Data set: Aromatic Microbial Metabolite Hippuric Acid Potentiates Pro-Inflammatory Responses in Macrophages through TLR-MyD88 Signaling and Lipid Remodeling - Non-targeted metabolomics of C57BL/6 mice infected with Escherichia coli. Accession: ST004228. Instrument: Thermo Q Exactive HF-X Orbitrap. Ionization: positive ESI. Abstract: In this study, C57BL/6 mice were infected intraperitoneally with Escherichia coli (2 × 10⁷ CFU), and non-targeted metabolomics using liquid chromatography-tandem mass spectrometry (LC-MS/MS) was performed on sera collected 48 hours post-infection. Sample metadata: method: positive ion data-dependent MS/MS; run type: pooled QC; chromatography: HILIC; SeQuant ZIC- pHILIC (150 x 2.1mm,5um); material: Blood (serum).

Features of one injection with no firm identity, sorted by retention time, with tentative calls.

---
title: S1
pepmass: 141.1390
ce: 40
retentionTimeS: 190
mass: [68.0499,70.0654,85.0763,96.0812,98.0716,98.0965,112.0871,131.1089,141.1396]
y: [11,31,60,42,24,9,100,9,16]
label: ["C4H6N+ (loss of C4H11N)","C4H8N+ (loss of C4H9N)","C4H9N2+ (loss of C4H8)","C6H10N+ (loss of C2H7N)",null,"C6H12N+ (loss of C2H5N)",null,null,"precursor"]
Call: Ion C8H17N2+, likely [M+H]+ of C8H16N2; structure open. Confidence 0.78. The spectrum may be mixed.

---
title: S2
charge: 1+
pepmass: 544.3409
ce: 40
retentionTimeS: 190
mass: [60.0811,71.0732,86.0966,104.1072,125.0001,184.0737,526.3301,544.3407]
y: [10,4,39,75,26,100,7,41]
label: ["C3H10N+",null,"C5H12N+","C5H14NO+","C2H6O4P+","C5H15NO4P+","C28H49NO6P+ (loss of H2O)","precursor"]
Call: Tentatively the lipid LPC 20:4 (C28H50NO7P, [M+H]+). Confidence 0.62.

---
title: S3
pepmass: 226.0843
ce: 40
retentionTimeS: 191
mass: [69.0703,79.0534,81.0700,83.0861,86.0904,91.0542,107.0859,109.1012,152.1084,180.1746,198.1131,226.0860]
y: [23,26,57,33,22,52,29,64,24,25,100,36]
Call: Low-mass fragments fit 107.0859 C8H11+, 91.0542 C7H7+, 83.0861 C6H11+, 81.0700 C6H9+, 69.0703 C5H9+.

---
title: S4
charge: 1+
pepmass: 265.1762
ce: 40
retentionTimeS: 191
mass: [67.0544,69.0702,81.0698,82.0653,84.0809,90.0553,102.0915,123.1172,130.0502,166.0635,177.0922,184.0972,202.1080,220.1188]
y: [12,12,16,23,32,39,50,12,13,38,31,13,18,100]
label: ["C5H7+","C5H9+","C6H9+","C5H8N+","C5H10N+","C3H8NO2+","C5H12NO+","C9H15+","C5H8NO3+",null,null,"C9H14NO3+ (loss of C2H11NO2)","C9H16NO4+ (loss of C2H9NO)","C9H18NO5+ (loss of C2H7N)"]
Call: Ion C11H25N2O5+, likely [M+NH4]+ of C11H21NO5; structure open. Confidence 0.76.

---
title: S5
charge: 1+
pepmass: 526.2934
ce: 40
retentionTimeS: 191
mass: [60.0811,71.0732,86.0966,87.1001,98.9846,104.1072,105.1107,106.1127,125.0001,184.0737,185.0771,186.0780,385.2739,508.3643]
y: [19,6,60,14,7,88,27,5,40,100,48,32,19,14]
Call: Low-mass fragments fit 104.1072 C5H14NO+, 86.0966 C5H12N+, 60.0811 C3H10N+. The spectrum may be mixed.

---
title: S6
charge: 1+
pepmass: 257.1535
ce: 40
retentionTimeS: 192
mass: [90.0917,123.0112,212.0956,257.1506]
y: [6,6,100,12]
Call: Mass differences fit C2H7N to 212.0956. Low-mass fragments fit 90.0917 C4H12NO+.

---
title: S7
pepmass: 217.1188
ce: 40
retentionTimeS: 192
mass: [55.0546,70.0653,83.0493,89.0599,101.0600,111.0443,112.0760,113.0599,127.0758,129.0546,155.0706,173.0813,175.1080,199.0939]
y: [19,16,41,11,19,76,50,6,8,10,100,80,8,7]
label: ["C4H7+","C4H8N+","C5H7O+","C4H9O2+","C5H9O2+","C6H7O2+","C6H10NO+","C6H9O2+","C7H11O2+ (loss of C2H6N2O2)","C6H9O3+ (loss of C3H8N2O)","C8H11O3+ (loss of CH6N2O)","C8H13O4+ (loss of CH4N2)","C7H15N2O3+ (loss of C2H2O)",null]
Call: [M+H]+ of C9H16N2O4; a weak lead is 2,5-Bis(acetylamino)pentanoic acid, CC(=O)NCCCC(NC(C)=O)C(=O)O or something close to it. A better scan would help confirm this. Confidence 0.58. The spectrum may be mixed.
Candidates for C9H16N2O4 [M+H]+, with the chance of each: 2,5-Bis(acetylamino)pentanoic acid, CC(=O)NCCCC(NC(C)=O)C(=O)O 23% | not listed 77%

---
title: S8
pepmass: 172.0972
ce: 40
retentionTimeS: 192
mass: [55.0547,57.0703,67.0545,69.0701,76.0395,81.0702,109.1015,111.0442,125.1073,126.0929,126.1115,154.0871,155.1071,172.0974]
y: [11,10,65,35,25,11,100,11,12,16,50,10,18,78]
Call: Ion formula C8H14NO3+; adduct and structure open. The spectrum may be mixed.

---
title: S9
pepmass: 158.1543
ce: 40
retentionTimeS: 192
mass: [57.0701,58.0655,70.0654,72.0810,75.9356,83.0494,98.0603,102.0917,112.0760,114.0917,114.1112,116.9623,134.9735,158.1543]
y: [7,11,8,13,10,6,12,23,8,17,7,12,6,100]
label: ["C4H9+","C3H8N+","C4H8N+ (loss of C5H12O)","C4H10N+ (loss of C5H10O)",null,"C5H7O+ (loss of C4H13N)",null,"C5H12NO+ (loss of C4H8)",null,"C6H12NO+ (loss of C3H8)",null,null,null,"precursor"]
Call: Ion C9H20NO+, likely [M+H]+ of C9H19NO; structure open. Confidence 0.86.

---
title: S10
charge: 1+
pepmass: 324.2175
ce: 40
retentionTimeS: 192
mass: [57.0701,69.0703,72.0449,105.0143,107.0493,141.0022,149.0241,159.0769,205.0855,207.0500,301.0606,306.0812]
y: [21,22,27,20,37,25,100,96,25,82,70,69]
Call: Ion formula probably C18H30NO4+. Some main peaks are unassigned, so the spectrum may be mixed.

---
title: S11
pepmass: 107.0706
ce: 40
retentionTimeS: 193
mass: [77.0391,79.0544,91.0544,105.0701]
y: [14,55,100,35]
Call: Ion C4H11O3+, likely [M+H]+ of C4H10O3; structure open.

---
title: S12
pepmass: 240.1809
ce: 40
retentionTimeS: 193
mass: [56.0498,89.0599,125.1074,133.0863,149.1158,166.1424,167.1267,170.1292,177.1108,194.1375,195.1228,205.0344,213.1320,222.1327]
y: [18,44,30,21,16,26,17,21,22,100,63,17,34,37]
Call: Ion formula probably C10H26NO5+. The call may need more than this one scan. The spectrum may be mixed.

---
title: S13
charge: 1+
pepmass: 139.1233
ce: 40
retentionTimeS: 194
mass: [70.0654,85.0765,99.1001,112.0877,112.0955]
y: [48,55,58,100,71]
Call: Ion formula probably C8H15N2+. Some main peaks are unassigned, so the spectrum may be mixed.

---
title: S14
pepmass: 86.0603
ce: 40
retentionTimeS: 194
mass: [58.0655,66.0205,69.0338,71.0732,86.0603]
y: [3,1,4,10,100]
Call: Ion C4H8NO+, likely [M+H]+ of C4H7NO; structure open.

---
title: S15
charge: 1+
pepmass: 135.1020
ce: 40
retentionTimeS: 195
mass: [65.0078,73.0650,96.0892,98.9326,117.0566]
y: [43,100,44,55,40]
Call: Ion C6H15O3+, likely [M+H]+ of C6H14O3; structure open.

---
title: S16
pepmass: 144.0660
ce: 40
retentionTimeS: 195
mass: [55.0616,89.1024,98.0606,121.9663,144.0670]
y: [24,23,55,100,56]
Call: Ion formula probably C6H10NO3+.

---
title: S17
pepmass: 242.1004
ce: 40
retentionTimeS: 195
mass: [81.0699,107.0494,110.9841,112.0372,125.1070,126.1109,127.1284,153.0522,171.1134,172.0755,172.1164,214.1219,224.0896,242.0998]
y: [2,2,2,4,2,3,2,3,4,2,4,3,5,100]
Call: Likely pantothenic acid, CC(C)(CO)C(O)C(=O)NCCC(=O)O (C9H17NO5, [M+Na]+).

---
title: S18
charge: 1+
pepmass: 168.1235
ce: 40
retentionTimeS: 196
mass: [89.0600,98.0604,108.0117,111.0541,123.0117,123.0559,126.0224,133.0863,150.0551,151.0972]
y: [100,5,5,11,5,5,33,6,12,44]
label: ["C4H9O2+ (loss of C2H9NO2)",null,null,null,null,null,null,"C6H13O3+ (loss of H2O + NH3)",null,"C6H15O4+ (loss of NH3)"]
Call: [M+NH4]+ of C6H14O4; best candidate, uncertain: Triethylene glycol, OCCOCCOCCO. A better scan would help confirm this. Confidence 0.55.
Candidates for C6H14O4 [M+NH4]+, with the chance of each: Triethylene glycol, OCCOCCOCCO 55% | not listed 45%

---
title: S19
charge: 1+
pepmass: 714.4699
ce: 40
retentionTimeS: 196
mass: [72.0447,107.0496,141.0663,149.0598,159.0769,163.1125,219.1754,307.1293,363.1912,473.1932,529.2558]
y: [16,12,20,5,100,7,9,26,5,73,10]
label: ["C3H6NO+","C7H7O+ hydroxybenzyl","C6H9N2O2+","C9H9O2+","C6H11N2O3+","C11H15O+","C15H23O+","C15H19N2O5+","C19H27N2O5+","C24H29N2O8+","C28H37N2O8+"]
Call: Likely Antioxidant 697, CC(C)(C)c1cc(CCC(=O)OCCNC(=O)C(=O)NCCOC(=O)CCc2cc(C(C)(C)C)c(O)c(C(C)(C)C)c2)cc(C(C)(C)C)c1O (C40H60N2O8, [M+NH4]+). Likely class: Carboxylic acids and derivatives. Confidence 0.87.
Candidates for C40H60N2O8 [M+NH4]+, with the chance of each: Antioxidant 697, CC(C)(C)c1cc(CCC(=O)OCCNC(=O)C(=O)NCCOC(=O)CCc2cc(C(C)(C)C)c(O)c(C(C)(C)C)c2)cc(C(C)(C)C)c1O 87% | not listed 13%

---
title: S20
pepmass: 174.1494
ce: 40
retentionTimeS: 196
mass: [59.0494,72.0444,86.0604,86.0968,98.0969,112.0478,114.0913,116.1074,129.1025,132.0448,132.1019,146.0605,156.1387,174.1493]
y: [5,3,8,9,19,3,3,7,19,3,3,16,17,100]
label: ["C3H7O+","C3H6NO+","C4H8NO+ (loss of C5H12O)","C5H12N+ (loss of C4H8O2)","C6H12N+ (loss of C3H8O2)",null,"C6H12NO+ (loss of C3H8O)","C6H14NO+ (loss of C3H6O)",null,null,"C6H14NO2+ (loss of C3H6)",null,"C9H18NO+ (loss of H2O)","precursor"]
Call: Ion C9H20NO2+, likely [M+H]+ of C9H19NO2; structure open. Confidence 0.90.
Candidates for C9H21NO3 [M+H-H2O]+, with the chance of each: Triisopropanolamine, CC(O)CN(CC(C)O)CC(C)O 19% | not listed 81%

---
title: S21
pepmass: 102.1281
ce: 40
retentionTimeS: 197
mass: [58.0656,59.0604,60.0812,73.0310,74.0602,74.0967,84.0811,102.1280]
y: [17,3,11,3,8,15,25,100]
label: ["C3H8N+ (loss of C3H8)",null,"C3H10N+ (loss of C3H6)",null,null,"C4H12N+ (loss of C2H4)",null,"precursor"]
Call: Ion C6H16N+, likely [M+H]+ of C6H15N; structure open. Likely class: Organonitrogen compounds. A better scan would help confirm this. Confidence 0.81. The spectrum may be mixed.
Candidates for C6H15N [M+H]+, with the chance of each: Triethylamine, CCN(CC)CC 31% | Dipropylamine, CCCNCCC 13% | N-ethyl-N-methylpropan-1-amine, CCCN(C)CC 6% | not listed 50%

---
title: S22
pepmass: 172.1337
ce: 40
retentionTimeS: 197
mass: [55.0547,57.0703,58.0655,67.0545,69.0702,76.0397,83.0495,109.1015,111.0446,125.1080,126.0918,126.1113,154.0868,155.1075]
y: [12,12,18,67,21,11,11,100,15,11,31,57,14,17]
label: ["C4H7+","C4H9+","C3H8N+","C5H7+","C5H9+","C2H6NO2+ (loss of C7H12)","C5H7O+ (loss of C4H11NO)","C8H13+ (loss of CH5NO2)",null,null,"C7H12NO+ (loss of C2H6O)",null,null,"C9H15O2+ (loss of NH3)"]
Call: Ion C9H18NO2+, likely [M+H]+ of C9H17NO2; structure open. A better scan would help confirm this. Confidence 0.78. The spectrum may be mixed.
Candidates for C9H17NO2 [M+H]+, with the chance of each: CCC=CCCCNCC(=O)O 18% | not listed 82%

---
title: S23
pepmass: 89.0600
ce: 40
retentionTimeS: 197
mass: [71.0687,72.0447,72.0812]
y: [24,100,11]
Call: Ion formula probably C4H9O2+. May be an in-source fragment.

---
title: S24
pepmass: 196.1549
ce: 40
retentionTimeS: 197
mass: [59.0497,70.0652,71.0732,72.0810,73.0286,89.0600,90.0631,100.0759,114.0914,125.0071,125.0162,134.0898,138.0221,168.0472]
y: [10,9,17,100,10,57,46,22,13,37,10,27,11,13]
label: ["C3H7O+",null,null,null,"C3H5O2+","C4H9O2+",null,null,null,null,null,null,null,null]
Call: Ion formula probably C8H22NO4+. The call may need more than this one scan. Confidence 0.80. The spectrum may be mixed.

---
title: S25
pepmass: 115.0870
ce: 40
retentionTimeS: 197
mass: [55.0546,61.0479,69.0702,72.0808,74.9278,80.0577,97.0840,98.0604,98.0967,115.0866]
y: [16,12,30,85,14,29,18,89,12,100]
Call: Mass differences fit NH3 to 98.0604, HNCO to 72.0808. Candidate ion formulas, none certain: C5H11N2O+ (score 0.89, explains 58%). If right, neutral C5H10N2O, [M+H]+. If C5H11N2O+: peaks explained: 98.0604 C5H8NO+, 72.0808 C4H10N+, 55.0546 C4H7+. The spectrum may be mixed.

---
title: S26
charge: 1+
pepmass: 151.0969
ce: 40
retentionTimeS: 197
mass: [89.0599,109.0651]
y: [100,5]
label: ["C4H9O2+ (loss of C2H6O2)",null]
Call: [M+H]+ of C6H14O4; a weak lead is Triethylene glycol, OCCOCCOCCO or something close to it. Likely class: Organooxygen compounds. Confidence 0.52.
Candidates for C6H14O4 [M+H]+, with the chance of each: Triethylene glycol, OCCOCCOCCO 46% | not listed 54%

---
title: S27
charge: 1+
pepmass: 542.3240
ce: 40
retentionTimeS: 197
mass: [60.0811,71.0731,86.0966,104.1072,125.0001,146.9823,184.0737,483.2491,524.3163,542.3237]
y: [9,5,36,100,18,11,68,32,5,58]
label: ["C3H10N+",null,"C5H12N+","C5H14NO+","C2H6O4P+",null,"C5H15NO4P+",null,"C28H47NO6P+ (loss of H2O)","precursor"]
Call: Probably LPC 20:5, C28H48NO7P, as [M+H]+. Confidence 0.78.

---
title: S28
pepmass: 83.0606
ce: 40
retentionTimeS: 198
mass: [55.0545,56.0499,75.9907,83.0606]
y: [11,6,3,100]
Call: Ion formula C4H7N2+; adduct and structure open. A better scan would help confirm this.

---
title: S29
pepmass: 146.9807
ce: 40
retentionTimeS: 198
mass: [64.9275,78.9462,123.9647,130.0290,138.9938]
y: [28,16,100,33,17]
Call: Reads as inorganic or metal-containing ion. Confidence 0.65.
